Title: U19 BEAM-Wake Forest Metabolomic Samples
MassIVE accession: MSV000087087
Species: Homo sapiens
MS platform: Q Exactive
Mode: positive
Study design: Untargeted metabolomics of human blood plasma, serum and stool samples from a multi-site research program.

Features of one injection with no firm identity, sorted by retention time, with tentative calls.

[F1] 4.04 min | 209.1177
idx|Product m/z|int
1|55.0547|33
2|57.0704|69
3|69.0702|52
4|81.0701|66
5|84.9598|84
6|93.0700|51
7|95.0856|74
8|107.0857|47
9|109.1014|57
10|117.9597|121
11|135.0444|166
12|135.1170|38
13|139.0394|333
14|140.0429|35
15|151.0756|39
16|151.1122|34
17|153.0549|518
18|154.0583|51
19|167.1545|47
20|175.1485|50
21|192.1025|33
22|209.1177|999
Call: The ion is C12H17O3+. A better scan would help confirm this.
Fragment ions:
- 55.0547 = C4H7+
- 57.0704 = C4H9+
- 69.0702 = C5H9+
- 81.0701 = C6H9+
- 93.0700 = C7H9+
- 95.0856 = C7H11+
- 107.0857 = C8H11+
- 109.1014 = C8H13+
- 135.0444 = C8H7O2+
- 135.1170 = C10H15+
- 139.0394 = C7H7O3+
- 151.0756 = C9H11O2+
- 151.1122 = C10H15O+
- 153.0549 = C8H9O3+
- 209.1177 = C12H17O3+ precursor

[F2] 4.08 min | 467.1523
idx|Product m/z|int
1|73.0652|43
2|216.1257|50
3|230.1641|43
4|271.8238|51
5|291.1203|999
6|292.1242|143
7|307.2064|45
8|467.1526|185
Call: Best ion formula, uncertain: C20H28NaO11+.
Fragment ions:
- 73.0652 = C4H9O+
- 291.1203 = C14H20NaO5+
- 467.1526 = C20H28NaO11+ precursor

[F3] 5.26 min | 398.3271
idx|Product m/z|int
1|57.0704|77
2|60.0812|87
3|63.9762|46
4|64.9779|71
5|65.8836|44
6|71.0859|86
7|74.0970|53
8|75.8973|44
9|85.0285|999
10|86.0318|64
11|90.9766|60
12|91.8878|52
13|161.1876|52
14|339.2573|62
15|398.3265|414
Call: Likely the lipid CAR 16:1 (C23H44NO4, [M]+). A better scan would help confirm this.
Fragment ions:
- 57.0704 = C4H9+
- 60.0812 = C3H10N+
- 71.0859 = C5H11+
- 74.0970 = C4H12N+
- 85.0285 = C4H5O2+
- 398.3265 = C23H44NO4+ precursor
